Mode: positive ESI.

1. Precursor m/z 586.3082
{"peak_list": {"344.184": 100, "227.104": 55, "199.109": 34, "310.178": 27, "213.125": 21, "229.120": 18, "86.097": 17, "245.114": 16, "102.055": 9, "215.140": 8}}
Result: Tentative composition C26H44N5O10+. Estimated probability 0.51. tR 3.3 min.
Assigned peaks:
344.184 C20H26NO4+
245.114 C13H15N3O2+•
229.120 C13H15N3O+•
227.104 C13H13N3O+•
213.125 C13H15N3+•
102.055 C4H8NO2+
86.097 C5H12N+

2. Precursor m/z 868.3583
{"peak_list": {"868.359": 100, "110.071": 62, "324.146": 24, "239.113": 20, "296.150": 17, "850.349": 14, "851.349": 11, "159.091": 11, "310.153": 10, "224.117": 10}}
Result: Tentative composition C38H58N7O12S2+. Another ion of the same compound would help confirm this. Estimated probability 0.62. tR 3.4 min.
Assigned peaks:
868.359 C38H58N7O12S2+ (precursor)
850.349 C38H56N7O11S2+ loss of H2O
224.117 C6H18N5O2S+
159.091 C10H11N2+
110.071 C5H8N3+

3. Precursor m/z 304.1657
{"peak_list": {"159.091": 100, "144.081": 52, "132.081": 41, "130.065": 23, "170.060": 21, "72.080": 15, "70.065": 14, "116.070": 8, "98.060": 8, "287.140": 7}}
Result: Likely tryptophylvaline, CC(C)C(NC(=O)C(N)Cc1c[nH]c2ccccc12)C(=O)O or a close isomer (C16H21N3O3, [M+H]+). Class: Carboxylic acids and derivatives. Estimated probability 0.74. tR 3.4 min.
Candidates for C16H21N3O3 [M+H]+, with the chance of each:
tryptophylvaline, CC(C)C(NC(=O)C(N)Cc1c[nH]c2ccccc12)C(=O)O (0.74)
not listed (0.26)
Assigned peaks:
287.140 C16H19N2O3+ loss of NH3
170.060 C11H8NO+ loss of C5H14N2O2
159.091 C10H11N2+ loss of C6H11NO3
144.081 C10H10N+ loss of C6H12N2O3
132.081 C9H10N+ loss of C7H12N2O3
130.065 C9H8N+ loss of C7H14N2O3
116.070 C5H10NO2+ loss of C11H12N2O
98.060 C5H8NO+
72.080 C4H10N+
70.065 C4H8N+

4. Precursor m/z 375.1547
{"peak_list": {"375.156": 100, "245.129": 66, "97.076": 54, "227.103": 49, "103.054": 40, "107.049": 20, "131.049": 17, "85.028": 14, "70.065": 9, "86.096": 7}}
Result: Formula candidates: C19H23N2O6+ (90% of fragment height). The first would be C19H22N2O6 as [M+H]+. Under C19H23N2O6+: fragments: 245.129 C14H17N2O2+, 227.103 C10H15N2O4+, 131.049 C9H7O+, 107.049 C7H7O+, 103.054 C8H7+, 97.076 C5H9N2+, 86.096 C5H12N+, 85.028 C4H5O2+, 70.065 C4H8N+. tR 3.4 min.

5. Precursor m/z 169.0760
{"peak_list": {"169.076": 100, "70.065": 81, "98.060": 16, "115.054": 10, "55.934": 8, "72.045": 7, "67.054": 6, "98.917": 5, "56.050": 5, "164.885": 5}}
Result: Ion formula C11H9N2+; adduct and structure open. tR 3.4 min.

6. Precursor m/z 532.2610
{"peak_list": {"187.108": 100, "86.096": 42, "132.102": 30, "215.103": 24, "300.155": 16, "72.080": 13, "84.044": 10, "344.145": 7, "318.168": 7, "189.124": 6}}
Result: Tentative composition C22H38N5O10+. Estimated probability 0.66. tR 3.4 min.
Candidates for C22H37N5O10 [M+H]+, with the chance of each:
CC(C)CC(NC(=O)C(CCC(=O)O)NC(=O)CNC(=O)C(NC(=O)C(N)CC(=O)O)C(C)C)C(=O)O (in silico) (0.09)
CCC(C)C(NC(=O)C(CCC(=O)O)NC(=O)CN)C(=O)NC(CC(=O)O)C(=O)NC(C(=O)O)C(C)C (0.08)
not listed (0.83)
Assigned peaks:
344.145 C14H22N3O7+ loss of C8H16N2O3
300.155 C13H22N3O5+
215.103 C9H15N2O4+
187.108 C8H15N2O3+
132.102 C6H14NO2+
86.096 C5H12N+
84.044 C4H6NO+
72.080 C4H10N+

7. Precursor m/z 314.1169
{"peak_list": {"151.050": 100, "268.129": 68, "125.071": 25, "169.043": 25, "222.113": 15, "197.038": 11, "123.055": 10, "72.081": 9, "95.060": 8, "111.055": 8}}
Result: Tentative composition C13H20N3O4S+. Estimated probability 0.53. tR 3.4 min.
Assigned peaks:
268.129 C12H18N3O4+ loss of CH2S
222.113 C12H16NO3+ loss of CH4N2OS
197.038 C8H9N2O2S+ loss of C5H11NO2
169.043 C7H9N2OS+ loss of C6H11NO3
151.050 C7H7N2O2+ loss of C6H13NO2S
125.071 C6H9N2O+ loss of C7H11NO3S
123.055 C6H7N2O+ loss of C7H13NO3S
111.055 C5H7N2O+
95.060 C5H7N2+
72.081 C4H10N+

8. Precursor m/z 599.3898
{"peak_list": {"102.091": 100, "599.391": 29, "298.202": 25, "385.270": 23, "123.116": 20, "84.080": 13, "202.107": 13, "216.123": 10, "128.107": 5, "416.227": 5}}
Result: Formula candidates: C31H55N2O9+ (97% of fragment height). Under C31H55N2O9+: main product ions: 416.227 C20H34NO8+, 385.270 C20H37N2O5+, 298.202 C16H28NO4+, 216.123 C10H18NO4+, 202.107 C9H16NO4+, 128.107 C7H14NO+, 123.116 C9H15+, 102.091 C5H12NO+, 84.080 C5H10N+. tR 3.5 min.

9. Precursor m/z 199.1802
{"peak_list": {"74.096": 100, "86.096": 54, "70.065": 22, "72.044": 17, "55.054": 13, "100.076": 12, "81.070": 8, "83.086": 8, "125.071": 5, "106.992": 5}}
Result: Likely formula C11H22N2O ([M+H]+, ion C11H23N2O+). Class: Organic carbonic acids and derivatives. Estimated probability 0.87. tR 3.5 min.
Candidates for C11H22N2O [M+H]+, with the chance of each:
3-cyclohexyl-1,1-diethylurea, CCN(CC)C(=O)NC1CCCCC1 (0.20)
not listed (0.80)
Assigned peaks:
100.076 C5H10NO+ loss of C6H13N
86.096 C5H12N+ loss of C6H11NO
83.086 C6H11+ loss of C5H12N2O
81.070 C6H9+ loss of C5H14N2O
74.096 C4H12N+ loss of C7H11NO
72.044 C3H6NO+ loss of C8H17N
70.065 C4H8N+ loss of C7H15NO
55.054 C4H7+ loss of C7H16N2O

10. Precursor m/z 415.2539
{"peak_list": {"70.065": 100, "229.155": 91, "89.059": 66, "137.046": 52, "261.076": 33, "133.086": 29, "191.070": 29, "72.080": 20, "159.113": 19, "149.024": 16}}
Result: By mass alone: 137.046 C5H5N4O+, 133.086 C6H13O3+, 89.059 C4H9O2+, 72.080 C4H10N+, 70.065 C4H8N+. Commonly read as 133.086 (polyethylene glycol unit), 89.059 (polyethylene glycol unit), 70.065 (proline immonium), though other structures fit. tR 3.5 min.

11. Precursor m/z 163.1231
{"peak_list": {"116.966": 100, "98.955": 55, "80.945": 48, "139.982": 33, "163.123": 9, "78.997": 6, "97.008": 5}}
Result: Tentative composition C10H15N2+. Possibly formed in the source. Some main peaks are unassigned, so the spectrum may be mixed. tR 3.5 min.

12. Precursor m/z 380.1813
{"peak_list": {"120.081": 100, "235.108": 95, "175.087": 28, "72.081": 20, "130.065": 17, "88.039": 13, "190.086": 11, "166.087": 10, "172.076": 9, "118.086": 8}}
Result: [M+H]+ of C18H25N3O6; a weak lead is Asp-Phe-Val, CC(C)C(NC(=O)C(Cc1ccccc1)NC(=O)C(N)CC(=O)O)C(=O)O or something close to it. Class: Polypeptides. Estimated probability 0.66. tR 3.5 min.
Candidates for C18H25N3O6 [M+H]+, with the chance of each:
Asp-Phe-Val, CC(C)C(NC(=O)C(Cc1ccccc1)NC(=O)C(N)CC(=O)O)C(=O)O (0.66)
not listed (0.34)
Assigned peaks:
235.108 C12H15N2O3+ loss of C6H11NO3
190.086 C11H12NO2+ loss of C7H14N2O4
175.087 C10H11N2O+
172.076 C11H10NO+
166.087 C9H12NO2+
130.065 C9H8N+
120.081 C8H10N+
118.086 C5H12NO2+
88.039 C3H6NO2+
72.081 C4H10N+

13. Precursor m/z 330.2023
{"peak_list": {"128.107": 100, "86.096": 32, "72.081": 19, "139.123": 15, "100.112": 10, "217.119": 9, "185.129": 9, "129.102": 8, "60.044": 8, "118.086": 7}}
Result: Likely formula C15H27N3O5 ([M+H]+, ion C15H28N3O5+). Estimated probability 0.87. tR 3.6 min.
Assigned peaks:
185.129 C9H17N2O2+ loss of C6H11NO3
139.123 C8H15N2+ loss of C7H13NO5
129.102 C6H13N2O+
128.107 C7H14NO+
118.086 C5H12NO2+
100.112 C6H14N+
86.096 C5H12N+
72.081 C4H10N+
60.044 C2H6NO+

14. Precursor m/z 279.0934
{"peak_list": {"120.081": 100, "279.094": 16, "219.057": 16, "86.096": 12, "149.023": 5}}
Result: By mass alone: 120.081 C8H10N+, 86.096 C5H12N+. Commonly read as 120.081 (phenylalanine immonium), though other structures fit. Formula candidates: C8H15N4O7+ (80% of fragment height). tR 3.6 min.

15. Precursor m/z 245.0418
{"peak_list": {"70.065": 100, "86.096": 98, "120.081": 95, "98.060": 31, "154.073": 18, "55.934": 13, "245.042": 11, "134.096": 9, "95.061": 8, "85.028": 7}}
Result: Formula candidates: C9H13N2O2S2+ (83% of fragment height). The first would be C9H12N2O2S2 as [M+H]+. Under C9H13N2O2S2+: peaks explained: 134.096 C9H12N+, 120.081 C8H10N+, 98.060 C5H8NO+, 95.061 C5H7N2+, 85.028 C4H5O2+, 70.065 C4H8N+. tR 3.6 min.

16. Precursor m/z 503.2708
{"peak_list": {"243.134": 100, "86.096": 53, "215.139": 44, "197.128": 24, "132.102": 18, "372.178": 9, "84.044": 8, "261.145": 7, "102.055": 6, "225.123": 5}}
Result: [M+H]+ of C22H38N4O9; a weak lead is CC(C)CC(N)C(=O)NC(CCC(=O)O)C(=O)NC(CCC(=O)O)C(=O)NC(CC(C)C)C(=O)O or something close to it. Class: Polypeptides. Estimated probability 0.52. tR 3.6 min.
Candidates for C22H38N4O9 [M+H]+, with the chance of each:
CC(C)CC(N)C(=O)NC(CCC(=O)O)C(=O)NC(CCC(=O)O)C(=O)NC(CC(C)C)C(=O)O (0.28)
not listed (0.72)
Assigned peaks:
261.145 C11H21N2O5+
243.134 C11H19N2O4+
225.123 C11H17N2O3+
215.139 C10H19N2O3+
197.128 C10H17N2O2+
132.102 C6H14NO2+
102.055 C4H8NO2+
86.096 C5H12N+
84.044 C4H6NO+

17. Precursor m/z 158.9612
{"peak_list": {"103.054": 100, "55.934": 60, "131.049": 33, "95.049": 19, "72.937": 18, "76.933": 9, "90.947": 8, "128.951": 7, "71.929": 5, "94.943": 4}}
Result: Likely inorganic or metal-containing ion. This scan alone may not settle the call. Estimated probability 0.78. tR 3.6 min.

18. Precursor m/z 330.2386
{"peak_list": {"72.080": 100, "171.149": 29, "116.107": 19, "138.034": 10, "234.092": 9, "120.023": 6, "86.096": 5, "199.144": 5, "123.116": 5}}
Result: Likely formula C16H31N3O4 ([M+H]+, ion C16H32N3O4+). Estimated probability 0.94. tR 3.7 min.
Candidates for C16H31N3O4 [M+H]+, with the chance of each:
Val-Val-Leu, CC(C)CC(NC(=O)C(NC(=O)C(N)C(C)C)C(C)C)C(=O)O (0.29)
Val-Val-Ile, CCC(C)C(NC(=O)C(NC(=O)C(N)C(C)C)C(C)C)C(=O)O (0.18)
not listed (0.53)
Assigned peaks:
199.144 C10H19N2O2+ loss of C6H13NO2
171.149 C9H19N2O+ loss of C7H13NO3
123.116 C9H15+
116.107 C6H14NO+
86.096 C5H12N+
72.080 C4H10N+

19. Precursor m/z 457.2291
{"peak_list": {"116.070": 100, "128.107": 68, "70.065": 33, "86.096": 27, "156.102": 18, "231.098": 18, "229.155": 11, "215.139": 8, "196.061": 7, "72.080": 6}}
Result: Tentative composition C20H33N4O8+. Estimated probability 0.51. tR 3.7 min.
Assigned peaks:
231.098 C9H15N2O5+
229.155 C11H21N2O3+
215.139 C10H19N2O3+
196.061 C9H10NO4+
156.102 C8H14NO2+
128.107 C7H14NO+
116.070 C5H10NO2+
86.096 C5H12N+
72.080 C4H10N+
70.065 C4H8N+

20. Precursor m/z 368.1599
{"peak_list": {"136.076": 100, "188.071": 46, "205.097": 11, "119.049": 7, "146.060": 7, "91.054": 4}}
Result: Likely YW dipeptide, NC(Cc1ccc(O)cc1)C(=O)NC(Cc1c[nH]c2ccccc12)C(=O)O or a close isomer (C20H21N3O4, [M+H]+). Class: Carboxylic acids and derivatives. Estimated probability 0.75. tR 3.7 min.
Candidates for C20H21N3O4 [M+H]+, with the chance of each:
YW dipeptide, NC(Cc1ccc(O)cc1)C(=O)NC(Cc1c[nH]c2ccccc12)C(=O)O (0.75)
not listed (0.25)
Assigned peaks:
205.097 C11H13N2O2+ loss of C9H9NO2
188.071 C11H10NO2+ loss of C9H12N2O2
146.060 C9H8NO+
136.076 C8H10NO+
119.049 C8H7O+
91.054 C7H7+

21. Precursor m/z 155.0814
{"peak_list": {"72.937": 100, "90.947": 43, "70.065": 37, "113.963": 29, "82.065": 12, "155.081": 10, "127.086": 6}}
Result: Tentative composition C7H11N2O2+. Some main peaks are unassigned, so the spectrum may be mixed. tR 3.7 min.

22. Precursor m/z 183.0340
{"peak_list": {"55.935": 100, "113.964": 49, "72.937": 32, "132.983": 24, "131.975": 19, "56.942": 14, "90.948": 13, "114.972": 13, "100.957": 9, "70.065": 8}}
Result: Likely inorganic or metal-containing ion. Estimated probability 0.80. tR 3.7 min.

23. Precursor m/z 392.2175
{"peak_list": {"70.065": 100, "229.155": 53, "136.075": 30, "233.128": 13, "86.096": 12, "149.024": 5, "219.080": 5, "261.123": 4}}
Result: [M+H]+ of C20H29N3O5; a weak lead is Tyr-Pro-Ile, CCC(C)C(NC(=O)C1CCCN1C(=O)C(N)Cc1ccc(O)cc1)C(=O)O or something close to it. Estimated probability 0.53. tR 3.7 min.
Candidates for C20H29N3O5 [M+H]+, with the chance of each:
Tyr-Pro-Ile, CCC(C)C(NC(=O)C1CCCN1C(=O)C(N)Cc1ccc(O)cc1)C(=O)O (0.19)
Tyr-Pro-Leu, CC(C)CC(NC(=O)C1CCCN1C(=O)C(N)Cc1ccc(O)cc1)C(=O)O (0.18)
not listed (0.63)
Assigned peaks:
261.123 C14H17N2O3+ loss of C6H13NO2
233.128 C13H17N2O2+ loss of C7H13NO3
229.155 C11H21N2O3+ loss of C9H9NO2
149.024 C8H5O3+
136.075 C8H10NO+
86.096 C5H12N+
70.065 C4H8N+

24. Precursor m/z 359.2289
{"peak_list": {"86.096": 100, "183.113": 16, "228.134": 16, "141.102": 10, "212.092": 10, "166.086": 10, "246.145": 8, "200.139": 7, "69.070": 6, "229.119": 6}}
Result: [M+H]+ of C16H30N4O5; a weak lead is Leu-Asn-Ile, CCC(C)C(NC(=O)C(CC(N)=O)NC(=O)C(N)CC(C)C)C(=O)O or something close to it. Estimated probability 0.52. tR 3.7 min.
Candidates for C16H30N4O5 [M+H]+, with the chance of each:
Leu-Asn-Ile, CCC(C)C(NC(=O)C(CC(N)=O)NC(=O)C(N)CC(C)C)C(=O)O (0.17)
Ile-Asn-Ile, CCC(C)C(N)C(=O)NC(CC(N)=O)C(=O)NC(C(=O)O)C(C)CC (0.12)
Ile-Asn-Leu, CCC(C)C(N)C(=O)NC(CC(N)=O)C(=O)NC(CC(C)C)C(=O)O (0.07)
Leu-Asn-Leu, CC(C)CC(N)C(=O)NC(CC(N)=O)C(=O)NC(CC(C)C)C(=O)O (0.06)
not listed (0.58)
Assigned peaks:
246.145 C10H20N3O4+ loss of C6H11NO
228.134 C10H18N3O3+ loss of C6H13NO2
212.092 C10H14NO4+ loss of C6H17N3O
200.139 C9H18N3O2+ loss of C7H13NO3
183.113 C9H15N2O2+ loss of C7H16N2O3
166.086 C9H12NO2+ loss of C7H19N3O3
141.102 C7H13N2O+
86.096 C5H12N+
69.070 C5H9+

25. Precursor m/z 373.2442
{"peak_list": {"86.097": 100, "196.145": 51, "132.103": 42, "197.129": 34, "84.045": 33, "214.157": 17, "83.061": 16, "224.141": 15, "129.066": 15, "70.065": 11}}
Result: [M+H]+ of C17H32N4O5; a weak lead is Gln-Leu-Ile, CCC(C)C(NC(=O)C(CC(C)C)NC(=O)C(N)CCC(N)=O)C(=O)O or something close to it. Estimated probability 0.52. tR 3.7 min.
Candidates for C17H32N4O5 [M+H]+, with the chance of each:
Gln-Ile-Leu, CCC(C)C(NC(=O)C(N)CCC(N)=O)C(=O)NC(CC(C)C)C(=O)O (0.08)
Gln-Leu-Ile, CCC(C)C(NC(=O)C(CC(C)C)NC(=O)C(N)CCC(N)=O)C(=O)O (0.05)
Gln-Leu-Leu, CC(C)CC(NC(=O)C(CC(C)C)NC(=O)C(N)CCC(N)=O)C(=O)O (0.05)
not listed (0.82)
Assigned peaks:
224.141 C13H20O3+•
132.103 C6H14NO2+
129.066 C5H9N2O2+
86.097 C5H12N+
84.045 C4H6NO+
83.061 C4H7N2+
70.065 C4H8N+

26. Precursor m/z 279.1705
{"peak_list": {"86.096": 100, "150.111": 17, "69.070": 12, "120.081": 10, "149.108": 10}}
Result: [M+H]+ of C15H22N2O3; a weak lead is H-Ile-Phe, CCC(C)C(N)C(=O)NC(Cc1ccccc1)C(=O)O or something close to it. Class: Carboxylic acids and derivatives. Estimated probability 0.66. tR 3.7 min.
Candidates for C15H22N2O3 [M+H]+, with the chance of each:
H-Ile-Phe, CCC(C)C(N)C(=O)NC(Cc1ccccc1)C(=O)O (0.37)
not listed (0.63)
Assigned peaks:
149.108 C9H13N2+ loss of C6H10O3
120.081 C8H10N+ loss of C7H13NO3
86.096 C5H12N+ loss of C10H11NO3
69.070 C5H9+

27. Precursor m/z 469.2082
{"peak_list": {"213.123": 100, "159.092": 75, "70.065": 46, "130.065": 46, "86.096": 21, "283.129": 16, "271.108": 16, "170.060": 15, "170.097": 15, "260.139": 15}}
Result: Likely CC(O)C(NC(=O)C(N)Cc1c[nH]c2ccccc12)C(=O)NC(Cc1ccc(O)cc1)C(=O)O or a close isomer (C24H28N4O6, [M+H]+). Estimated probability 0.73. tR 3.8 min.
Candidates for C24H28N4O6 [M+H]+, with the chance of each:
CC(O)C(NC(=O)C(N)Cc1c[nH]c2ccccc12)C(=O)NC(Cc1ccc(O)cc1)C(=O)O (0.73)
not listed (0.27)
Assigned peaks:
283.129 C13H19N2O5+ loss of C11H10N2O
271.108 C15H15N2O3+ loss of C9H14N2O3
260.139 C14H18N3O2+
213.123 C10H17N2O3+
170.097 C12H12N+
170.060 C11H8NO+
159.092 C10H11N2+
130.065 C9H8N+
86.096 C5H12N+
70.065 C4H8N+

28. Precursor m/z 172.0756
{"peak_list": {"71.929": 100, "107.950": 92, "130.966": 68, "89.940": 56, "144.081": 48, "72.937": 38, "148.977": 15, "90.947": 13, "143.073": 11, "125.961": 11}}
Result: Ion formula C11H10NO+; adduct and structure open. Another ion of the same compound would help confirm this. Some main peaks are unassigned, so the spectrum may be mixed. tR 3.8 min.

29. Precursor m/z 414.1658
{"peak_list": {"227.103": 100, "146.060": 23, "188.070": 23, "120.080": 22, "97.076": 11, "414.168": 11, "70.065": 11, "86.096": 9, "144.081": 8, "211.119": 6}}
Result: By mass alone: 120.080 C8H10N+, 97.076 C5H9N2+, 86.096 C5H12N+, 70.065 C4H8N+. Commonly read as 120.080 (phenylalanine immonium), though other structures fit. tR 3.8 min.

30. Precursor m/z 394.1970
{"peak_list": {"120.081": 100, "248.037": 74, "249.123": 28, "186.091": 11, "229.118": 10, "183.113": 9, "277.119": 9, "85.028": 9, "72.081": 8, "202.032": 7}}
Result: [M+H]+ of C19H27N3O6; a weak lead is Glu-Phe-Val, CC(C)C(NC(=O)C(Cc1ccccc1)NC(=O)C(N)CCC(=O)O)C(=O)O or something close to it. Estimated probability 0.52. tR 3.8 min.
Candidates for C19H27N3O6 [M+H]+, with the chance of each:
Phe-Glu-Val, CC(C)C(NC(=O)C(CCC(=O)O)NC(=O)C(N)Cc1ccccc1)C(=O)O (0.24)
Glu-Phe-Val, CC(C)C(NC(=O)C(Cc1ccccc1)NC(=O)C(N)CCC(=O)O)C(=O)O (0.08)
not listed (0.68)
Assigned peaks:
277.119 C14H17N2O4+ loss of C5H11NO2
249.123 C13H17N2O3+ loss of C6H11NO3
229.118 C10H17N2O4+ loss of C9H11NO2
186.091 C12H12NO+
183.113 C9H15N2O2+
120.081 C8H10N+
85.028 C4H5O2+
72.081 C4H10N+

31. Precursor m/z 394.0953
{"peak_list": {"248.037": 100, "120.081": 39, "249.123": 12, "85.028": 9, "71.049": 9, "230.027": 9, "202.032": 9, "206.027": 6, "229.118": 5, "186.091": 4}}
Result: Mass differences fit C6H10O4 to 248.037. By mass alone: 120.081 C8H10N+, 85.028 C4H5O2+, 71.049 C4H7O+. Commonly read as 120.081 (phenylalanine immonium), though other structures fit. tR 3.8 min.

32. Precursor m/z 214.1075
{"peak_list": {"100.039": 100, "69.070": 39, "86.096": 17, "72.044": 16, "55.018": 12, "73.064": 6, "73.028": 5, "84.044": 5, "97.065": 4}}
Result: [M+H-H2O]+ of C10H17NO5; a weak lead is 2-(3-carboxypropanoylamino)-3-methylpentanoic acid, CCC(C)C(NC(=O)CCC(=O)O)C(=O)O or something close to it. Class: Carboxylic acids and derivatives. Estimated probability 0.65. tR 3.8 min.
Candidates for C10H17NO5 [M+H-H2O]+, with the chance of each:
2-(3-carboxypropanoylamino)-3-methylpentanoic acid, CCC(C)C(NC(=O)CCC(=O)O)C(=O)O (0.65)
N-succinyl-leucine, CC(C)CC(NC(=O)CCC(=O)O)C(=O)O (0.06)
not listed (0.29)
Assigned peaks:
100.039 C4H6NO2+ loss of C6H10O2
97.065 C6H9O+ loss of C4H7NO3
86.096 C5H12N+ loss of C5H4O4
84.044 C4H6NO+ loss of C6H10O3
73.064 C4H9O+ loss of C6H7NO3
73.028 C3H5O2+ loss of C7H11NO2
72.044 C3H6NO+ loss of C7H10O3
69.070 C5H9+ loss of C5H7NO4
55.018 C3H3O+ loss of C7H13NO3

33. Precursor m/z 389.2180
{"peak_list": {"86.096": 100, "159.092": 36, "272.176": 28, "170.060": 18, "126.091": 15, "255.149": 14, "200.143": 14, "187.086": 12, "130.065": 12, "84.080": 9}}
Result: [M+H]+ of C20H28N4O4; a weak lead is CCC(C)C(NC(=O)C(N)Cc1c[nH]c2ccccc12)C(=O)NC(C)C(=O)O or something close to it. Estimated probability 0.51. tR 3.8 min.
Assigned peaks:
255.149 C16H19N2O+ loss of C4H10N2O3
200.143 C14H18N+ loss of C6H11N3O4
187.086 C11H11N2O+
170.060 C11H8NO+
159.092 C10H11N2+
130.065 C9H8N+
126.091 C7H12NO+
86.096 C5H12N+
84.080 C5H10N+

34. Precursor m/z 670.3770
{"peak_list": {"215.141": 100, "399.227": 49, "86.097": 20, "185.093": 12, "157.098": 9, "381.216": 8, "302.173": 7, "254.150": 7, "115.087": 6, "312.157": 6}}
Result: By mass alone: 115.087 C5H11N2O+, 86.097 C5H12N+. Commonly read as 86.097 (leucine or isoleucine immonium), though other structures fit. tR 3.8 min.

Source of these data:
Species: Amycolatopsis japonicum
Mass spectrometer: Orbitrap ID-X
Preparation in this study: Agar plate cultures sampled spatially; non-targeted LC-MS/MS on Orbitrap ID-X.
Genotype: EDDS gene deletion mutant
Setting: agar plate
Data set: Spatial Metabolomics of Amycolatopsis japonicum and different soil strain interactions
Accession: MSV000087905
